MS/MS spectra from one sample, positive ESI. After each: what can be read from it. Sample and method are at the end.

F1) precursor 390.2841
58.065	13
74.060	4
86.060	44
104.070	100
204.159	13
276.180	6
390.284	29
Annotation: Ion formula probably C20H40NO6+. This scan alone may not settle the call. Elutes at 4.9 min.
Annotated peaks: 58.065 C3H8N+ | 86.060 C4H8NO+ | 104.070 C4H10NO2+ | 204.159 C10H22NO3+ loss of C10H18O3 | 276.180 C13H26NO5+ loss of C7H14O | 390.284 C20H40NO6+ precursor

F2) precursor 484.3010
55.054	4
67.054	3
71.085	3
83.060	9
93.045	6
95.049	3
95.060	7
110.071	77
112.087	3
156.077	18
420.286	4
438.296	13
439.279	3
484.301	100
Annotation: Likely formula C24H41N3O7 ([M+H]+, ion C24H42N3O7+). Likely class: Carboxylic acids and derivatives. This scan alone may not settle the call. Elutes at 4.6 min.
Annotated peaks: 55.054 C4H7+ | 67.054 C5H7+ | 71.085 C5H11+ | 83.060 C4H7N2+ | 93.045 C5H5N2+ | 95.049 C6H7O+ | 95.060 C5H7N2+ | 110.071 C5H8N3+ | 156.077 C6H10N3O2+ | 420.286 C23H38N3O4+ loss of CH2O2 + H2O | 438.296 C23H40N3O5+ loss of CH2O2 | 484.301 C24H42N3O7+ precursor

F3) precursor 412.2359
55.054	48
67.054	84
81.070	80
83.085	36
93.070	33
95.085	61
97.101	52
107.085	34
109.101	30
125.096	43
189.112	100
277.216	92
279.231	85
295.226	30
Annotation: Likely formula C18H34O7S ([M+NH4]+, ion C18H38NO7S+). Elutes at 5.0 min.
Annotated peaks: 55.054 C4H7+ | 67.054 C5H7+ | 81.070 C6H9+ | 83.085 C6H11+ | 93.070 C7H9+ | 95.085 C7H11+ | 97.101 C7H13+ | 107.085 C8H11+ | 109.101 C8H13+ | 125.096 C8H13O+ | 189.112 C9H17O4+

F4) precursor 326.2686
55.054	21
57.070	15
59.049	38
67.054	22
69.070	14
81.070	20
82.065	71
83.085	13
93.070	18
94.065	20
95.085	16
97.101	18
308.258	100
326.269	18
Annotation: A weak lead: SPB 19:3;O3, C19H35NO3, [M+H]+. Elutes at 5.0 min.
Annotated peaks: 55.054 C4H7+ | 57.070 C4H9+ | 59.049 C3H7O+ | 67.054 C5H7+ | 69.070 C5H9+ | 81.070 C6H9+ | 82.065 C5H8N+ | 83.085 C6H11+ | 93.070 C7H9+ | 94.065 C6H8N+ | 95.085 C7H11+ | 97.101 C7H13+ | 308.258 C19H34NO2+ loss of H2O | 326.269 C19H36NO3+ precursor

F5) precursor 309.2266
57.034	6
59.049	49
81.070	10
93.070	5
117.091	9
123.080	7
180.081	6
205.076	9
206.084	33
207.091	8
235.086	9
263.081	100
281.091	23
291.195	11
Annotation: Ion formula probably C15H33O6+. Much of the strong signal is not assigned to this ion. Elutes at 4.9 min.

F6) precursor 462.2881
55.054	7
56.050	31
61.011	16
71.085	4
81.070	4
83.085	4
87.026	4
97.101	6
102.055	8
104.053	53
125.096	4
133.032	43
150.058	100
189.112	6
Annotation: Ion formula probably C23H44NO6S+. Elutes at 4.6 min.
Annotated peaks: 55.054 C4H7+ | 56.050 C3H6N+ | 61.011 C2H5S+ | 87.026 C4H7S+ | 97.101 C7H13+ | 102.055 C4H8NO2+ | 104.053 C4H10NS+ | 133.032 C5H9O2S+ | 150.058 C5H12NO2S+ | 189.112 C9H17O4+

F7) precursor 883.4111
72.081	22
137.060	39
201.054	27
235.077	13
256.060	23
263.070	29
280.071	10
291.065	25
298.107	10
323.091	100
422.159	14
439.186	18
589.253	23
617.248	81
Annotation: Low-mass fragments fit 72.081 C4H10N+. Elutes at 5.0 min.

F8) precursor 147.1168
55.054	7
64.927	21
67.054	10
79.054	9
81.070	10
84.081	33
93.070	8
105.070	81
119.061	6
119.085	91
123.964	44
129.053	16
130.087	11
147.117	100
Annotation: Precursor loses C2H4 to 119.085, C3H6 to 105.070. Low-mass fragments fit 119.085 C9H11+, 105.070 C8H9+, 93.070 C7H9+, 81.070 C6H9+, 79.054 C6H7+, 67.054 C5H7+, 55.054 C4H7+. Elutes at 4.6 min.

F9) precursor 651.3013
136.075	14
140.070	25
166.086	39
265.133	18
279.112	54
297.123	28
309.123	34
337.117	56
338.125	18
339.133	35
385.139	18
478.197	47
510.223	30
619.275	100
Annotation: Likely formula C34H42N4O9 ([M+H]+, ion C34H43N4O9+). Elutes at 4.7 min.
Ranked candidates for C34H42N4O9 [M+H]+: COC(=O)C1C(=O)c2c([nH]c(CC3NC(=O)C(C)=C3CCO)c2C)C1c1[nH]c(CC2NC(=O)C(CCO)=C2C)c(C)c1CCC(=O)O (in silico), p=0.06 | COC(=O)C1C(=O)c2c([nH]c(Cc3[nH]c(C=O)c(C)c3CCO)c2C)C1c1[nH]c(CC2NC(=O)C(CO)C2C)c(C)c1CCC(=O)O (in silico), p=0.04 | none of these, p=0.90
Annotated peaks: 136.075 C8H10NO+ | 140.070 C7H10NO2+ | 166.086 C9H12NO2+ | 265.133 C17H17N2O+ | 279.112 C17H15N2O2+ | 297.123 C17H17N2O3+ | 309.123 C18H17N2O3+ | 337.117 C19H17N2O4+ | 338.125 C19H18N2O4+• | 339.133 C19H19N2O4+ | 385.139 C20H21N2O6+ | 478.197 C26H28N3O6+ loss of C8H15NO3 | 510.223 C27H32N3O7+ loss of C7H11NO2 | 619.275 C33H39N4O8+ loss of CH4O

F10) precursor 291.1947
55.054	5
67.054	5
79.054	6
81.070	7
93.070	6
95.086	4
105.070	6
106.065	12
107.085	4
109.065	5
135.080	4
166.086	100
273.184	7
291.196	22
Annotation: Composition C18H27O3+; not identified further. Much of the strong signal is not assigned to this ion. Elutes at 5.0 min.

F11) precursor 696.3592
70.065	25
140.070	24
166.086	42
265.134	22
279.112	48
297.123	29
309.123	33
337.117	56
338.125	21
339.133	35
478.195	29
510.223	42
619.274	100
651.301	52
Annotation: Ion formula probably C34H51N5NaO9+. This ion alone may not settle the call. Elutes at 4.6 min.
Annotated peaks: 70.065 C4H8N+ | 140.070 C7H10NO2+ | 166.086 C9H12NO2+ | 265.134 C17H17N2O+ | 279.112 C17H15N2O2+ | 297.123 C17H17N2O3+ | 309.123 C18H17N2O3+ | 337.117 C19H17N2O4+ | 339.133 C19H19N2O4+ | 478.195 C24H29N3NaO6+ | 510.223 C27H32N3O7+ loss of C7H19N2NaO2 | 651.301 C32H44N4NaO9+ loss of C2H7N

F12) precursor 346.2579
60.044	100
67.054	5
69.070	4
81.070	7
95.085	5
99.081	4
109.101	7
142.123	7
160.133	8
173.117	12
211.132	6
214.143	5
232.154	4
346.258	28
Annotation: Ion formula probably C18H36NO5+. This scan alone may not settle the call. Elutes at 4.8 min.
Annotated peaks: 60.044 C2H6NO+ | 67.054 C5H7+ | 69.070 C5H9+ | 81.070 C6H9+ | 95.085 C7H11+ | 99.081 C6H11O+ | 109.101 C8H13+ | 142.123 C8H16NO+ | 160.133 C8H18NO2+ loss of C10H18O3 | 173.117 C9H17O3+ loss of C9H19NO2 | 214.143 C11H20NO3+ loss of C7H16O2 | 232.154 C11H22NO4+ loss of C7H14O | 346.258 C18H36NO5+ precursor

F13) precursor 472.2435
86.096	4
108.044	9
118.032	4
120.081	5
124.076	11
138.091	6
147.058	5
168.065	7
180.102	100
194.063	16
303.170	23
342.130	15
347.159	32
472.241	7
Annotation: Ion formula probably C25H34N3O6+. This ion alone may not settle the call. Elutes at 4.9 min.
Annotated peaks: 86.096 C5H12N+ | 108.044 C6H6NO+ | 120.081 C8H10N+ | 124.076 C7H10NO+ | 138.091 C8H12NO+ | 168.065 C8H10NO3+ | 180.102 C10H14NO2+ | 303.170 C17H23N2O3+ loss of C8H11NO3 | 347.159 C18H23N2O5+ loss of C7H11NO | 472.241 C25H34N3O6+ precursor

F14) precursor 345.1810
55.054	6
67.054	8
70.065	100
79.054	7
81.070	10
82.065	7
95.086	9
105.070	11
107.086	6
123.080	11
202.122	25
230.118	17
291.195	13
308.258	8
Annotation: Likely formula C19H24N2O4 ([M+H]+, ion C19H25N2O4+). Elutes at 5.0 min.
Ranked candidates for C19H24N2O4 [M+H]+: O=C(O)C1CCCN1C(=O)C1CCCN1C(=O)CCc1ccccc1 (in silico), p=0.15 | none of these, p=0.85
Annotated peaks: 55.054 C4H7+ | 67.054 C5H7+ | 70.065 C4H8N+ | 79.054 C6H7+ | 81.070 C6H9+ | 82.065 C5H8N+ | 95.086 C7H11+ | 105.070 C8H9+ | 107.086 C8H11+ | 123.080 C8H11O+ | 202.122 C13H16NO+ loss of C6H9NO3 | 230.118 C14H16NO2+ loss of C5H9NO2

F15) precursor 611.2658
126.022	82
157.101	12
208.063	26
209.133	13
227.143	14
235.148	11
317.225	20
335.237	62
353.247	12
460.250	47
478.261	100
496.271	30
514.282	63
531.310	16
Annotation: Likely formula C26H43NO10S2 ([M+NH4]+, ion C26H47N2O10S2+). Elutes at 4.7 min.
Ranked candidates for C26H43NO10S2 [M+NH4]+: CC(CCC(=O)NCCS(=O)(=O)O)C1CCC2C3C(=O)CC4CC(OS(=O)(=O)O)CCC4(C)C3CC(O)C12C (in silico), p=0.06 | CC(CCC(=O)NCCS(=O)(=O)O)C1CCC2C3C(OS(=O)(=O)O)CC4CC(=O)CCC4(C)C3CC(O)C12C (in silico), p=0.04 | none of these, p=0.90
Annotated peaks: 126.022 C2H8NO3S+ | 157.101 C12H13+ | 208.063 C7H14NO4S+ | 227.143 C16H19O+ | 460.250 C23H40O7S+• | 514.282 C26H44NO7S+ loss of H3NO3S | 531.310 C26H47N2O7S+ loss of SO3

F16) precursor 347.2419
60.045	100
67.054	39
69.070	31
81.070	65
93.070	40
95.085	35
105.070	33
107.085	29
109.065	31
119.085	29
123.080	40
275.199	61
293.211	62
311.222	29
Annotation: Ion formula probably C18H35O6+. Elutes at 4.8 min.
Annotated peaks: 67.054 C5H7+ | 69.070 C5H9+ | 81.070 C6H9+ | 93.070 C7H9+ | 95.085 C7H11+ | 105.070 C8H9+ | 107.085 C8H11+ | 109.065 C7H9O+ | 119.085 C9H11+ | 123.080 C8H11O+ | 275.199 C18H27O2+ loss of H8O4 | 293.211 C18H29O3+ loss of 3 H2O | 311.222 C18H31O4+ loss of 2 H2O

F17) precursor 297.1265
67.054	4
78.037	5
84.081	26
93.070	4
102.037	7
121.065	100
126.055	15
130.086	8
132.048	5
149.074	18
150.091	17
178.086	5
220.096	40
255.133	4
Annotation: Likely formula C14H20N2O3S ([M+H]+, ion C14H21N2O3S+). Elutes at 4.7 min.
Annotated peaks: 67.054 C5H7+ | 78.037 C2H8NS+ | 84.081 C5H10N+ | 93.070 C7H9+ | 102.037 C4H8NS+ loss of C10H13NO3 | 121.065 C8H9O+ loss of C6H12N2O2S | 126.055 C6H8NO2+ loss of C8H13NOS | 130.086 C6H12NO2+ loss of C8H9NOS | 132.048 C5H10NOS+ loss of C9H11NO2 | 149.074 C5H13N2OS+ loss of C9H8O2 | 150.091 C9H12NO+ loss of C5H9NO2S | 178.086 C10H12NO2+ loss of C4H9NOS | 220.096 C12H14NO3+ loss of C2H7NS

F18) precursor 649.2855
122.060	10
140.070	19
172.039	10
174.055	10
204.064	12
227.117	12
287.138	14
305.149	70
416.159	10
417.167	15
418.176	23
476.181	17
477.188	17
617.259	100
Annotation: Ion formula probably C34H41N4O9+. Elutes at 4.8 min.
Annotated peaks: 122.060 C7H8NO+ | 140.070 C7H10NO2+ | 172.039 C10H6NO2+ | 174.055 C10H8NO2+ | 204.064 C11H10NO3+ | 227.117 C14H15N2O+ | 287.138 C16H19N2O3+ | 305.149 C16H21N2O4+ | 416.159 C24H22N3O4+ | 417.167 C24H23N3O4+• | 418.176 C24H24N3O4+ | 476.181 C26H26N3O6+ loss of C8H15NO3 | 477.188 C23H29N2O9+ loss of C11H12N2 | 617.259 C33H37N4O8+ loss of CH4O

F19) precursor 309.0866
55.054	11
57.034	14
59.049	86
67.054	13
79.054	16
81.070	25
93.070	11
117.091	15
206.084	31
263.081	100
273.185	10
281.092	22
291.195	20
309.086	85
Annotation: [M+H]+ of C17H12N2O4, probably Flazin, O=C(O)c1cc2c([nH]c3ccccc32)c(-c2ccc(CO)o2)n1. Elutes at 5.0 min.

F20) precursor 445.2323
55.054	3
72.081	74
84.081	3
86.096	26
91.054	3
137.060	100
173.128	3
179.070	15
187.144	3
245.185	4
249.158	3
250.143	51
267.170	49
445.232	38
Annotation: [M+H]+ of C24H32N2O6; best candidate, uncertain: JBIR-94, COc1cc(CCC(=O)NCCCCNC(=O)CCc2ccc(O)c(OC)c2)ccc1O. Likely class: Phenols. Elutes at 4.6 min.
Ranked candidates for C24H32N2O6 [M+H]+: JBIR-94, COc1cc(CCC(=O)NCCCCNC(=O)CCc2ccc(O)c(OC)c2)ccc1O, p=0.67 | none of these, p=0.33
Annotated peaks: 72.081 C4H10N+ | 86.096 C5H12N+ | 137.060 C8H9O2+ | 179.070 C10H11O3+ | 250.143 C14H20NO3+ loss of C10H13NO3 | 267.170 C14H23N2O3+ loss of C10H10O3 | 445.232 C24H33N2O6+ precursor

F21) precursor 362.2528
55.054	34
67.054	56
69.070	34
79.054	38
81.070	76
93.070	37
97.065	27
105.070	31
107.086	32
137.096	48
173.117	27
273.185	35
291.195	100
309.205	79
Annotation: Tentatively delta14-9-PhytoF, CCC(O)C=CC(O)C1CC(O)C(CCCCCCCC(=O)O)O1 or a related isomer (C18H32O6, [M+NH4]+). Elutes at 4.8 min.
Ranked candidates for C18H32O6 [M+NH4]+: delta14-10-PhytoF, CCC(O)C=CC1OC(C(O)CCCCCCCC(=O)O)CC1O, p=0.12 | delta14-9-PhytoF, CCC(O)C=CC(O)C1CC(O)C(CCCCCCCC(=O)O)O1, p=0.06 | FA 18:2+4O, CCC(O)C1CC(O)C(C=CC(O)CCCCCCCC(=O)O)O1, p=0.06 | delta10-13-PhytoF, CCC1OC(C(O)C=CC(O)CCCCCCCC(=O)O)CC1O, p=0.05 | none of these, p=0.71
Annotated peaks: 55.054 C4H7+ | 67.054 C5H7+ | 69.070 C5H9+ | 79.054 C6H7+ | 81.070 C6H9+ | 93.070 C7H9+ | 97.065 C6H9O+ | 105.070 C8H9+ | 107.086 C8H11+ | 137.096 C9H13O+ | 173.117 C9H17O3+ loss of C9H19NO3 | 273.185 C18H25O2+ loss of H11NO4 | 291.195 C18H27O3+ loss of H9NO3 | 309.205 C18H29O4+ loss of 2 H2O + NH3

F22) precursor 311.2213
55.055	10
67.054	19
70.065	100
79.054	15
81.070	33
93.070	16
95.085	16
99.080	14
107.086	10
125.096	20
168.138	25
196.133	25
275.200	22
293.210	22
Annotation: Precursor loses H2O to 293.210, 2 H2O to 275.200. Low-mass fragments fit 125.096 C8H13O+, 107.086 C8H11+, 99.080 C6H11O+, 95.085 C7H11+, 93.070 C7H9+, 81.070 C6H9+, 79.054 C6H7+, 70.065 C4H8N+, 67.054 C5H7+, 55.055 C4H7+. Possible markers: 70.065 (proline immonium). Elutes at 5.0 min.

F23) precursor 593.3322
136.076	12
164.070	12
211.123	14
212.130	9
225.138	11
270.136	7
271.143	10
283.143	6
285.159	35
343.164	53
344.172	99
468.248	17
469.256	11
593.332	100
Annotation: Likely formula C33H44N4O6 ([M+H]+, ion C33H45N4O6+). Likely class: Tetrapyrroles and derivatives. Elutes at 4.8 min.
Ranked candidates for C33H44N4O6 [M+H]+: CCC1=C(C)C(CC2=NC(=Cc3[nH]c(CC4NC(=O)C(C)C4CC)c(C)c3CCC(=O)O)C(CCC(=O)O)=C2C)NC1=O (in silico), p=0.17 | none of these, p=0.83
Annotated peaks: 136.076 C8H10NO+ | 164.070 C9H10NO2+ | 211.123 C14H15N2+ | 225.138 C15H17N2+ | 271.143 C16H19N2O2+ | 283.143 C17H19N2O2+ | 285.159 C17H21N2O2+ | 343.164 C19H23N2O4+ | 344.172 C19H24N2O4+• | 468.248 C26H34N3O5+ loss of C7H11NO | 469.256 C26H35N3O5+• | 593.332 C33H45N4O6+ precursor

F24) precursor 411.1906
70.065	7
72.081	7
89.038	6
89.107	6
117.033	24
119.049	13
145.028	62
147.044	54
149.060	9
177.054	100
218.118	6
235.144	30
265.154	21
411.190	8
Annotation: [M+H]+ of C23H26N2O5, probably COc1cc(C=CC(=O)NCCCCNC(=O)C=Cc2ccc(O)cc2)ccc1O. Likely class: Cinnamic acids and derivatives. Elutes at 4.7 min.
Ranked candidates for C23H26N2O5 [M+H]+: COc1cc(C=CC(=O)NCCCCNC(=O)C=Cc2ccc(O)cc2)ccc1O, p=0.73 | Coumaroyl feruloylputrescine, COc1cc(C=CC(=O)N(CCCCN)C(=O)C=Cc2ccc(O)cc2)ccc1O, p=0.04 | none of these, p=0.23
Annotated peaks: 70.065 C4H8N+ | 72.081 C4H10N+ | 89.038 C7H5+ | 89.107 C4H13N2+ | 117.033 C8H5O+ | 119.049 C8H7O+ | 145.028 C9H5O2+ | 147.044 C9H7O2+ coumaroyl acylium | 149.060 C9H9O2+ | 177.054 C10H9O3+ feruloyl acylium | 218.118 C13H16NO2+ loss of C10H11NO3 | 235.144 C13H19N2O2+ loss of C10H8O3 | 265.154 C14H21N2O3+ loss of C9H6O2 | 411.190 C23H27N2O5+ precursor

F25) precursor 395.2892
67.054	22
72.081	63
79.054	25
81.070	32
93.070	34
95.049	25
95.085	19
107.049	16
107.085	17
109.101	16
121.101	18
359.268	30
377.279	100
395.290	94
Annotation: Likely formula C22H38N2O4 ([M+H]+, ion C22H39N2O4+). This scan alone may not settle the call. Elutes at 4.6 min.
Annotated peaks: 67.054 C5H7+ | 72.081 C4H10N+ | 79.054 C6H7+ | 81.070 C6H9+ | 93.070 C7H9+ | 95.049 C6H7O+ | 95.085 C7H11+ | 107.049 C7H7O+ | 107.085 C8H11+ | 109.101 C8H13+ | 121.101 C9H13+ | 359.268 C22H35N2O2+ loss of 2 H2O | 377.279 C22H37N2O3+ loss of H2O | 395.290 C22H39N2O4+ precursor

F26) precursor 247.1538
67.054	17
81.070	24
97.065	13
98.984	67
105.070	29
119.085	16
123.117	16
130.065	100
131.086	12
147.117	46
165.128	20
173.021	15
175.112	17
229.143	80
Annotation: Likely formula C12H22O5 ([M+H]+, ion C12H23O5+). Elutes at 4.5 min.
Ranked candidates for C12H22O5 [M+H]+: 3-hydroxydodecanedioic acid, O=C(O)CCCCCCCCC(O)CC(=O)O, p=0.23 | 4-hydroxydodecanedioic acid, O=C(O)CCCCCCCC(O)CCC(=O)O (in silico), p=0.07 | 5-hydroxydodecanedioic acid, O=C(O)CCCCCCC(O)CCCC(=O)O, p=0.05 | 6-hydroxydodecanedioic acid, O=C(O)CCCCCC(O)CCCCC(=O)O, p=0.04 | none of these, p=0.61
Annotated peaks: 67.054 C5H7+ loss of C7H16O5 | 81.070 C6H9+ loss of C6H14O5 | 97.065 C6H9O+ loss of C6H14O4 | 105.070 C8H9+ loss of C4H14O5 | 119.085 C9H11+ loss of C3H12O5 | 123.117 C9H15+ loss of C3H8O5 | 131.086 C10H11+ loss of C2H12O5 | 147.117 C11H15+ loss of CH8O5 | 165.128 C11H17O+ loss of CH6O4 | 175.112 C12H15O+ loss of H8O4 | 229.143 C12H21O4+ loss of H2O

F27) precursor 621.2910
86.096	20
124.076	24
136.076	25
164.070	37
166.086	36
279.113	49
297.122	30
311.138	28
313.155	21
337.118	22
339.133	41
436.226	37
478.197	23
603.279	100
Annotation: Ion formula probably C33H41N4O8+. Elutes at 4.9 min.
Annotated peaks: 86.096 C5H12N+ | 124.076 C7H10NO+ | 136.076 C8H10NO+ | 164.070 C9H10NO2+ | 166.086 C9H12NO2+ | 279.113 C17H15N2O2+ | 297.122 C17H17N2O3+ | 311.138 C18H19N2O3+ | 313.155 C18H21N2O3+ | 337.118 C19H17N2O4+ | 339.133 C19H19N2O4+ | 436.226 C30H30NO2+ loss of C3H11N3O6 | 478.197 C26H28N3O6+ loss of C7H13NO2 | 603.279 C33H39N4O7+ loss of H2O

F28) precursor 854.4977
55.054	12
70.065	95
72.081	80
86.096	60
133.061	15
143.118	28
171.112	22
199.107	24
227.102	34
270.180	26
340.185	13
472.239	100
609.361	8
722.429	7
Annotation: Likely formula C39H67N9O12 ([M+H]+, ion C39H68N9O12+). Likely class: Carboxylic acids and derivatives. Elutes at 4.6 min.
Annotated peaks: 55.054 C4H7+ | 70.065 C4H8N+ | 72.081 C4H10N+ | 86.096 C5H12N+ | 133.061 C4H9N2O3+ | 143.118 C7H15N2O+ | 171.112 C8H15N2O2+ | 199.107 C9H15N2O3+ | 227.102 C10H15N2O4+ | 270.180 C11H22N6O2+• | 722.429 C31H60N7O12+ loss of C8H8N2

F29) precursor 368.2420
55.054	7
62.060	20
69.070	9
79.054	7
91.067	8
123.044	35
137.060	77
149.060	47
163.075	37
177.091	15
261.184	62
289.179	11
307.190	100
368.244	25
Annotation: Ion formula probably C20H34NO5+. Elutes at 5.0 min.
Ranked candidates for C20H33NO5 [M+H]+: CC(O)CCCCCCCCCc1cc(O)cc(O)c1C(=O)NCCO (in silico), p=0.11 | none of these, p=0.89
Annotated peaks: 55.054 C4H7+ | 62.060 C2H8NO+ | 69.070 C5H9+ | 79.054 C6H7+ | 123.044 C7H7O2+ | 137.060 C8H9O2+ | 149.060 C9H9O2+ | 163.075 C10H11O2+ | 177.091 C11H13O2+ loss of C9H21NO3 | 261.184 C17H25O2+ loss of C3H9NO3 | 289.179 C18H25O3+ loss of C2H9NO2 | 307.190 C18H27O4+ loss of C2H7NO | 368.244 C20H34NO5+ precursor

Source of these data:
Species: Mus musculus
Instrument: Q Exactive
Study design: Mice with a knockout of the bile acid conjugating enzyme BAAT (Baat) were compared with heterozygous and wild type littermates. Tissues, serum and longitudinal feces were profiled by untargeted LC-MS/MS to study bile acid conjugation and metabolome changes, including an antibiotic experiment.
Genotype: heterozygous Baat knockout
Extract: 70% methanol
Material: feces
Dataset: BAAT knockout mouse metabolome
